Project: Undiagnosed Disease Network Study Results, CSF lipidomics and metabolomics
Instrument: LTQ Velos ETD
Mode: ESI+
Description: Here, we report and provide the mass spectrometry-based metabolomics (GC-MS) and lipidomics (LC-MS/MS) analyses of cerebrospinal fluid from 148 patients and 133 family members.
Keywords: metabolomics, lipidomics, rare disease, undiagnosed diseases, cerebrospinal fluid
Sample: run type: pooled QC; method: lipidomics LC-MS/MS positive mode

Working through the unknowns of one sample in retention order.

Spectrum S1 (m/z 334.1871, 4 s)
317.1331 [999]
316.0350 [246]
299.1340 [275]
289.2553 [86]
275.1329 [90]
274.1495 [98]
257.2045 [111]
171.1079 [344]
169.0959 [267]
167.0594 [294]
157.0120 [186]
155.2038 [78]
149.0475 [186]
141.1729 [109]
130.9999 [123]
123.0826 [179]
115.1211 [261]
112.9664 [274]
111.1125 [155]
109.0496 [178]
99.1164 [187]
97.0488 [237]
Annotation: Fragments with one fitting formula: 109.0496 C3H9O4+.

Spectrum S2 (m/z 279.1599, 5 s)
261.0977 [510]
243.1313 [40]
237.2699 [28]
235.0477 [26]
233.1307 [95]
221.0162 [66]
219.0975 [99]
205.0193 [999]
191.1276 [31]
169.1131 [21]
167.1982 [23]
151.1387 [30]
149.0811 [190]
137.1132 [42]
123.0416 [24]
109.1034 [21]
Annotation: The ion is C16H23O4+. This scan alone may not settle the call. Some main peaks are unassigned, so the spectrum may be mixed.

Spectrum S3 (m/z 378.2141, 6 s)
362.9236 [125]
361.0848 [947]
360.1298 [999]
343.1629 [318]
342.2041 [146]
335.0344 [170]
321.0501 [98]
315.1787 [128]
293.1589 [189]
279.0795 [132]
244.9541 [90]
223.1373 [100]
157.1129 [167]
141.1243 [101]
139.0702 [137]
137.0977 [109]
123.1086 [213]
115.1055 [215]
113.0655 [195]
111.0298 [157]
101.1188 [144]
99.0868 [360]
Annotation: Best ion formula, uncertain: C17H32NO8+. This scan alone may not settle the call. Some main peaks are unassigned, so the spectrum may be mixed.

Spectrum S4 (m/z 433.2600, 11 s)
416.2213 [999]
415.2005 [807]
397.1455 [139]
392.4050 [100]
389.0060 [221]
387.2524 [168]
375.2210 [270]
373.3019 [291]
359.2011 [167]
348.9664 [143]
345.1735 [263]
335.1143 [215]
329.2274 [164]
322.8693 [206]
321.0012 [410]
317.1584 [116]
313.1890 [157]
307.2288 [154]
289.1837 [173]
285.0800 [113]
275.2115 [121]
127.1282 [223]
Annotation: Best ion formula, uncertain: C25H37O6+. Some main peaks are unassigned, so the spectrum may be mixed.

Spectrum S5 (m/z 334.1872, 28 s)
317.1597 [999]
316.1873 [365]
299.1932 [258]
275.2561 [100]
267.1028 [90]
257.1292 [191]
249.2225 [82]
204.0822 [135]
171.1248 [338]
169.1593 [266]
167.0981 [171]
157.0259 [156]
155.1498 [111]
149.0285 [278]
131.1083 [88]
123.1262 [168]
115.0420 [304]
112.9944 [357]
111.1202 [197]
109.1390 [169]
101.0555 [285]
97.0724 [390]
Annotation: Mass differences fit NH3 to 317.1597. Fragments with one fitting formula: 171.1248 C7H15N4O+, 169.1593 C11H21O+.

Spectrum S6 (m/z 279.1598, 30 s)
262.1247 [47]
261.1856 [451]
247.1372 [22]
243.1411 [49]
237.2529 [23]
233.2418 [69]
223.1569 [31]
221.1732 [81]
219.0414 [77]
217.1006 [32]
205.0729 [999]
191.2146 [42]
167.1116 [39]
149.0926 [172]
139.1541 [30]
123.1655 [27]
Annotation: The ion is C16H23O4+. This scan alone may not settle the call. Some main peaks are unassigned, so the spectrum may be mixed.

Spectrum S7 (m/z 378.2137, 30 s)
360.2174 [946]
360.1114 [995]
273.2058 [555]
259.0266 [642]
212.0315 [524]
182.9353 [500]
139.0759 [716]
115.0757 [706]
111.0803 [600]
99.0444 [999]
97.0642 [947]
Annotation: Best ion formula, uncertain: C17H32NO8+. The call may need more than this one scan.

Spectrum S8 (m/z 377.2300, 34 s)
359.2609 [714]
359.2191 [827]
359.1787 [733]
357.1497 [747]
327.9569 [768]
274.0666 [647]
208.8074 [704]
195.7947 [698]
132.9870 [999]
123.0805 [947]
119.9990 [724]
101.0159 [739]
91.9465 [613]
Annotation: Best ion formula, uncertain: C20H34NaO5+. This scan alone may not settle the call.

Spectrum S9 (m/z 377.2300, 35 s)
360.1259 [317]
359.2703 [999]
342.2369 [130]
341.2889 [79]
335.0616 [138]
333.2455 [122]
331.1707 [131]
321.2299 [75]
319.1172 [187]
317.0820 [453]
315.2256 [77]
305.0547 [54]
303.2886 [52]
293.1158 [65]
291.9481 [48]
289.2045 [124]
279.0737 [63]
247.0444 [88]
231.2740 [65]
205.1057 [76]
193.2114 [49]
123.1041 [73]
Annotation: Best ion formula, uncertain: C20H34NaO5+. This scan alone may not settle the call. Some main peaks are unassigned, so the spectrum may be mixed.

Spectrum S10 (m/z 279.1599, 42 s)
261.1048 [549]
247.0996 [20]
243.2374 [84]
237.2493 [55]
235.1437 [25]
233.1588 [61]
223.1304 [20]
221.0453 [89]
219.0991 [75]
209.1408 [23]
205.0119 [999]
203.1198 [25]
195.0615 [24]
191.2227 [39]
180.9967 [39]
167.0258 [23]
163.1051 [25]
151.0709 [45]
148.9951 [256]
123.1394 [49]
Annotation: Best ion formula, uncertain: C16H23O4+. Some main peaks are unassigned, so the spectrum may be mixed.

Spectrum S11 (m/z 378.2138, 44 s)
360.2251 [483]
360.1099 [650]
307.7166 [420]
275.9811 [364]
188.9723 [317]
142.0997 [429]
141.0916 [494] C8H13O2+
123.9212 [372]
123.0805 [427] C8H11O+
113.0614 [472]
111.0814 [436] C7H11O+
99.0441 [999] C5H7O2+
97.0649 [759] C6H9O+
Annotation: C17H32NO8+; most likely C17H28O8 as [M+NH4]+. No structure assigned. This scan alone may not settle the call. Confidence 0.83.
Ranked candidates for C17H28O8 [M+NH4]+: 0.30 C(OCC(COCC1CO1)(COCC1CO1)COCC1CO1)C1CO1; 0.04 CCC(=O)OCC(COC(=O)CC)(COC(=O)CC)COC(=O)CC; 0.66 none of these

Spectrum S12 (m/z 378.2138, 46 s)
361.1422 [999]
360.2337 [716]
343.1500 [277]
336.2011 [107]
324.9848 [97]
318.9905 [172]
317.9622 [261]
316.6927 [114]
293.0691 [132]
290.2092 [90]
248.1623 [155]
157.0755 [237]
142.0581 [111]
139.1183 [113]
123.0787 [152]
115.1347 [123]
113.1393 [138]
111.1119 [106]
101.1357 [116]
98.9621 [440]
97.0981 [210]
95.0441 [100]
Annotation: Best ion formula, uncertain: C17H32NO8+. This scan alone may not settle the call. Some main peaks are unassigned, so the spectrum may be mixed.

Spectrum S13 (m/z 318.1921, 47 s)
301.1665 [999] C15H25O6+ (loss of NH3)
283.1516 [128]
259.0569 [27]
255.0576 [40]
243.0156 [102]
241.2618 [25]
207.2510 [23]
203.1075 [31]
183.1136 [24]
169.1573 [94]
157.0864 [297] C8H13O3+
155.1505 [31]
143.1156 [40]
141.1622 [24]
127.0604 [38]
125.0761 [25]
123.1440 [29]
115.1437 [49]
113.1480 [59]
101.0931 [61]
99.0203 [159]
97.0763 [108]
Annotation: C15H28NO6+; most likely C15H24O6 as [M+NH4]+. No structure assigned. This scan alone may not settle the call. Confidence 0.87.

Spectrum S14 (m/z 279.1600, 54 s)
279.1583 [999] precursor
261.2231 [90]
261.1831 [115]
261.1494 [149] C16H21O3+ (loss of H2O)
261.1108 [81]
243.1372 [131]
233.1544 [86] C15H21O2+ (loss of CH2O2)
233.1174 [137] C14H17O3+ (loss of C2H6O)
233.0807 [78]
221.1163 [102]
219.1388 [94] C14H19O2+ (loss of C2H4O2)
219.1024 [72] C13H15O3+ (loss of C3H8O)
201.0925 [71] C13H13O2+ (loss of C3H10O2)
191.1076 [135] C12H15O2+ (loss of C4H8O2)
149.0238 [813] C8H5O3+
137.0965 [117] C9H13O+
125.0965 [74] C8H13O+
123.1175 [76] C9H15+
123.0806 [124] C8H11O+
121.1025 [83] C9H13+
111.0444 [81] C6H7O2+
109.1017 [107] C8H13+
Annotation: C16H23O4+; most likely C16H22O4 as [M+H]+. No structure assigned. Confidence 0.90.
Ranked candidates for C16H22O4 [M+H]+: 0.17 Dibutyl phthalate, CCCCOC(=O)c1ccccc1C(=O)OCCCC; 0.05 Octyl hydrogen phthalate, CCCCCCCCOC(=O)c1ccccc1C(=O)O; 0.04 Diisobutyl phthalate, CC(C)COC(=O)c1ccccc1C(=O)OCC(C)C; 0.74 none of these

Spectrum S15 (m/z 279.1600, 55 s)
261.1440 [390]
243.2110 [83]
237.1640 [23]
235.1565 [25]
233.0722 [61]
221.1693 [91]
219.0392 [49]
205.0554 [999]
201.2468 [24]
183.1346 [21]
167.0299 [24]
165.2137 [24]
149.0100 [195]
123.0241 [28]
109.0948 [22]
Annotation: The ion is C16H23O4+. This scan alone may not settle the call. Some main peaks are unassigned, so the spectrum may be mixed.

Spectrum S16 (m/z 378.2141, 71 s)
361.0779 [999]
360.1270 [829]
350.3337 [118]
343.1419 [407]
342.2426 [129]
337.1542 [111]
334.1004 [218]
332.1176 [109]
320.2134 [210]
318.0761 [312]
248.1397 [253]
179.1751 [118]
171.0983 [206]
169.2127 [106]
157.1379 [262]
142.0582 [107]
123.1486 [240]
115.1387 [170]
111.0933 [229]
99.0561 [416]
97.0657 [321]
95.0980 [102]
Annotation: Fragments with one fitting formula: 99.0561 C4H7N2O+, 97.0657 C6H9O+.

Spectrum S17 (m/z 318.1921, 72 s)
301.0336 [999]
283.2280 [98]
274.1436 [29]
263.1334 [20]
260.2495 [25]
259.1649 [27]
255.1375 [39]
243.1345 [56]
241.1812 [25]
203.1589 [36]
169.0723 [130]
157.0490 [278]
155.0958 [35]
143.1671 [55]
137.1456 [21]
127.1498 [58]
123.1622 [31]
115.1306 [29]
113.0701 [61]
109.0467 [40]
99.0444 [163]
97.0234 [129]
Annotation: The ion is C15H28NO6+. This scan alone may not settle the call. Some main peaks are unassigned, so the spectrum may be mixed.

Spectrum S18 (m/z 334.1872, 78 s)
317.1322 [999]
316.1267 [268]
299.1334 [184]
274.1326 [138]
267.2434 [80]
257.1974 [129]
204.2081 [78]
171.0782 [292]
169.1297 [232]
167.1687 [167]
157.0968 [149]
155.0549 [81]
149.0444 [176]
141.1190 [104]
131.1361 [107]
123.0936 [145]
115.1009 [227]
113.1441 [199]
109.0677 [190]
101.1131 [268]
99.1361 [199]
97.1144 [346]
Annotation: Best ion formula, uncertain: C15H28NO7+. This scan alone may not settle the call. Some main peaks are unassigned, so the spectrum may be mixed.

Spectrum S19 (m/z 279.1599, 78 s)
279.1582 [999] precursor
261.1843 [78]
261.1500 [123] C16H21O3+ (loss of H2O)
261.1120 [92]
243.1400 [107]
233.1181 [57] C14H17O3+ (loss of C2H6O)
221.1542 [63] C14H21O2+ (loss of C2H2O2)
221.1177 [78] C13H17O3+ (loss of C3H6O)
219.1775 [62]
219.1392 [90] C14H19O2+ (loss of C2H4O2)
191.1429 [90] C13H19O+ (loss of C3H4O3)
191.1053 [102]
151.1125 [58] C10H15O+
149.0240 [692] C8H5O3+
137.0971 [127] C9H13O+
123.1174 [70] C9H15+
123.0810 [88] C8H11O+
121.1014 [91] C9H13+
111.0449 [109] C6H7O2+
109.1011 [95] C8H13+
109.0647 [62] C7H9O+
95.0849 [93] C7H11+
Annotation: C16H23O4+; most likely C16H22O4 as [M+H]+. No structure assigned. Confidence 0.81.
Ranked candidates for C16H22O4 [M+H]+: 0.17 Dibutyl phthalate, CCCCOC(=O)c1ccccc1C(=O)OCCCC; 0.03 Octyl hydrogen phthalate, CCCCCCCCOC(=O)c1ccccc1C(=O)O; 0.80 none of these

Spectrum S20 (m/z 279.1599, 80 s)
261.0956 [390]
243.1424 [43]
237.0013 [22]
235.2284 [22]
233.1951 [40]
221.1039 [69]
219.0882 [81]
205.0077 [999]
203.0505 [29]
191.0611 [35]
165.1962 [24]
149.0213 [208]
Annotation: The ion is C16H23O4+. This scan alone may not settle the call. Some main peaks are unassigned, so the spectrum may be mixed.

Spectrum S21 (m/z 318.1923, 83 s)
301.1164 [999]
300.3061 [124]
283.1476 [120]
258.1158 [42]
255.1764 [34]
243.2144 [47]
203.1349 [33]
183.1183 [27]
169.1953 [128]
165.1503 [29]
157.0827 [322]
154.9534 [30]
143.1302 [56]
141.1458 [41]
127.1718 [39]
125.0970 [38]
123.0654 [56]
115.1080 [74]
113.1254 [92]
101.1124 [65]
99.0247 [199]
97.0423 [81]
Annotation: The ion is C15H28NO6+. This scan alone may not settle the call. Some main peaks are unassigned, so the spectrum may be mixed.

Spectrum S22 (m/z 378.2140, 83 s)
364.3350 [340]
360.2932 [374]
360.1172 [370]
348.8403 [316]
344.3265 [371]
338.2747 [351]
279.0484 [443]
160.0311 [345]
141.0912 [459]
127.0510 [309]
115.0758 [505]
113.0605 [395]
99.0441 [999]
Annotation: Best ion formula, uncertain: C17H32NO8+. This scan alone may not settle the call.
